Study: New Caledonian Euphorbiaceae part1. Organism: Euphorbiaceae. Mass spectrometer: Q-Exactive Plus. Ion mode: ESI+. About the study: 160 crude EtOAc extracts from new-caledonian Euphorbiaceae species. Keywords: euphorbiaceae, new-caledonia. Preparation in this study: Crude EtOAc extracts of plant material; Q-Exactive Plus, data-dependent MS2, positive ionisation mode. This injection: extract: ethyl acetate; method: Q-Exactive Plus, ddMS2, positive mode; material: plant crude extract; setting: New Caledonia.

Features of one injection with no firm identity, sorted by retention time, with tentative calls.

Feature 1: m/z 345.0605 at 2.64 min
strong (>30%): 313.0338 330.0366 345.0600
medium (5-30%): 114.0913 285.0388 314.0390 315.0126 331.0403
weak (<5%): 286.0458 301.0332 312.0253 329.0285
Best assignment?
By mass alone: 114.0913 C6H12NO+.

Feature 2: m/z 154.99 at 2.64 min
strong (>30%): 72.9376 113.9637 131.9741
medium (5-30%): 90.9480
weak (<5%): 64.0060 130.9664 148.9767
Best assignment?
Reads as inorganic or metal-containing ion.

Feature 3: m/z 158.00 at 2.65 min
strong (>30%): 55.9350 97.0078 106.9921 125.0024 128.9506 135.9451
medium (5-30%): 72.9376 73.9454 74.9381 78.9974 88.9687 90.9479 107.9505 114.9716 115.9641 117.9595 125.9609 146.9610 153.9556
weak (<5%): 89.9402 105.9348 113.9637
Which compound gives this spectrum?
Reads as inorganic or metal-containing ion.

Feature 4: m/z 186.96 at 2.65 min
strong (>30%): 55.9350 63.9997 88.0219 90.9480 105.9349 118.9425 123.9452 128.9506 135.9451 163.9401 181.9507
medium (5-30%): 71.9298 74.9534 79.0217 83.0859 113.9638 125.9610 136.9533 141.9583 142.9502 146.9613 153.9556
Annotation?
Reads as inorganic or metal-containing ion.

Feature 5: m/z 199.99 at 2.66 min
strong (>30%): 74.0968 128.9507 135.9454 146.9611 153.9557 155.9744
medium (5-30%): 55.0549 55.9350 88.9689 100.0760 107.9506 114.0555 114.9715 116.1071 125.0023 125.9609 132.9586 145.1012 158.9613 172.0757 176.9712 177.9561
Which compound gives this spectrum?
Probably not a sample metabolite as such: iron adduct ion, FeC4H13O3Cl+.

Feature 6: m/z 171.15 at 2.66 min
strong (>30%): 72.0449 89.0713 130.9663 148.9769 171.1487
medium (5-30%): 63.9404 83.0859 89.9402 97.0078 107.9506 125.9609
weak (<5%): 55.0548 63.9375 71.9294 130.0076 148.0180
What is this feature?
By mass alone: 89.0713 C3H9N2O+, 83.0859 C6H11+, 72.0449 C3H6NO+.

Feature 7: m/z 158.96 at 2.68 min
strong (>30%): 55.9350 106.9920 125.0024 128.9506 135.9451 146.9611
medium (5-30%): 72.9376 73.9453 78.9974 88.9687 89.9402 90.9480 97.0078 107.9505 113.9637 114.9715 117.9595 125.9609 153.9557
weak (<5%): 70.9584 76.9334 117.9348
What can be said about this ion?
Reads as inorganic or metal-containing ion.

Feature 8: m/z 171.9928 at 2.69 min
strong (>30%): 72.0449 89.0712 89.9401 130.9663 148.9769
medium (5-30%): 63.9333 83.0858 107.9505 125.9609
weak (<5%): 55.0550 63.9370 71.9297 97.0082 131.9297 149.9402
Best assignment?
Reads as inorganic or metal-containing ion.

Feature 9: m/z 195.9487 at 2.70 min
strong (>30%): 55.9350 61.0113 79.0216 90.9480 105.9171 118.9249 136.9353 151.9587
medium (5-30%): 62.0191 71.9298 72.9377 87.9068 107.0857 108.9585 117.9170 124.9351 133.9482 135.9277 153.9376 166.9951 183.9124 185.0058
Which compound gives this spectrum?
Reads as inorganic or metal-containing ion.

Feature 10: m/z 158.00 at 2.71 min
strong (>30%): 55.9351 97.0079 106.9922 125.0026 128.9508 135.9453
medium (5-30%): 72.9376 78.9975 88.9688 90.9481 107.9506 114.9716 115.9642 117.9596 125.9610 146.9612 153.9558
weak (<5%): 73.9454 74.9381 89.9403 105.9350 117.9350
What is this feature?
Reads as inorganic or metal-containing ion.

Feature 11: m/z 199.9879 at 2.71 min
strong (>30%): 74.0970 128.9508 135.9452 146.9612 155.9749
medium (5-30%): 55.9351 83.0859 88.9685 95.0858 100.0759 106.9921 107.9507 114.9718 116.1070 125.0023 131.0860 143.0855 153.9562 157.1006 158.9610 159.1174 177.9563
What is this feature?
Probably not a sample metabolite as such: iron adduct ion, FeC5H8N2O3+.

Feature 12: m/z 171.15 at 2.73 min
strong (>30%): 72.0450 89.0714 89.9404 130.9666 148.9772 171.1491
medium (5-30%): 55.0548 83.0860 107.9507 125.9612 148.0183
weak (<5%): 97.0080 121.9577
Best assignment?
By mass alone: 89.0714 C3H9N2O+, 83.0860 C6H11+, 72.0450 C3H6NO+, 55.0548 C4H7+.

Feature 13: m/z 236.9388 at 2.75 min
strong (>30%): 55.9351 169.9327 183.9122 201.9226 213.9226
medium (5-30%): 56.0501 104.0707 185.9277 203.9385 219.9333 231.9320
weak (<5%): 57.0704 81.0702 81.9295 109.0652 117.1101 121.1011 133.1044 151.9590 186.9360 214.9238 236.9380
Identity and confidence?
Reads as inorganic or metal-containing ion.

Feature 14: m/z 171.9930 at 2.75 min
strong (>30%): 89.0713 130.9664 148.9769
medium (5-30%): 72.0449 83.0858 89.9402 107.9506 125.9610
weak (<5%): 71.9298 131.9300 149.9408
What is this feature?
Reads as inorganic or metal-containing ion.

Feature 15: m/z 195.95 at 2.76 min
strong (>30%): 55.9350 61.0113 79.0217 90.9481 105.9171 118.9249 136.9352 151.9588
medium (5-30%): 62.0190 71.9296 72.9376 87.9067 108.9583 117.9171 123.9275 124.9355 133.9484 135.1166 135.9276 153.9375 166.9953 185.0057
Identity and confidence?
Reads as inorganic or metal-containing ion.

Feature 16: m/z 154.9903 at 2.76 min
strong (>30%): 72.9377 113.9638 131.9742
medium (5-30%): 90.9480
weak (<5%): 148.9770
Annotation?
Reads as inorganic or metal-containing ion.

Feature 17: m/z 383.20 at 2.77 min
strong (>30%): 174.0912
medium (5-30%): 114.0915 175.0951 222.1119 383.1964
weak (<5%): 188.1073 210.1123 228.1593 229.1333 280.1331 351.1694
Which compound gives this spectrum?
By mass alone: 114.0915 C6H12NO+.

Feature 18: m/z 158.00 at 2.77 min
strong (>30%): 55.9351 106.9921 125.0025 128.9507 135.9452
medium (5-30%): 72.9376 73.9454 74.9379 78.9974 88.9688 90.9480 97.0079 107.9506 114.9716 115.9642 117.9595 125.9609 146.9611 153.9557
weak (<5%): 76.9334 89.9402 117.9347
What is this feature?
Reads as inorganic or metal-containing ion.

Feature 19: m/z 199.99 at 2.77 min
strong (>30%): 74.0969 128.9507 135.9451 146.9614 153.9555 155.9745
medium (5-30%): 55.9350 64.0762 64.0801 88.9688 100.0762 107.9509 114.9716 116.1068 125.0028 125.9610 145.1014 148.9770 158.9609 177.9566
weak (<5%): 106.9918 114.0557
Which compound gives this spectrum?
Probably not a sample metabolite as such: iron adduct ion, FeC4H13O3Cl+.

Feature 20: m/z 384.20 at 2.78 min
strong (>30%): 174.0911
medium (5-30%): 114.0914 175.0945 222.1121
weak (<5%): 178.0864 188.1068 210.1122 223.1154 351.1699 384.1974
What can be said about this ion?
Likely formula C22H26N2O4 ([M+H]+, ion C22H27N2O4+). What was isolated is the M+1 isotope of that ion.

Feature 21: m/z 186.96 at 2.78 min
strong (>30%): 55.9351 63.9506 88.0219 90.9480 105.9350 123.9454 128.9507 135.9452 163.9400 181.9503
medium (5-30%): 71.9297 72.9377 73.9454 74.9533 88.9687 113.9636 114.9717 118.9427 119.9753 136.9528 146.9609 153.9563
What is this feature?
Reads as inorganic or metal-containing ion.

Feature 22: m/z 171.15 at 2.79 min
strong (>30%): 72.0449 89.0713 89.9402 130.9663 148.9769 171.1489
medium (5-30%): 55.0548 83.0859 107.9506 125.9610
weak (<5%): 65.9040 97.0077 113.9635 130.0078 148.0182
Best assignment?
By mass alone: 89.0713 C3H9N2O+, 83.0859 C6H11+, 72.0449 C3H6NO+, 55.0548 C4H7+.
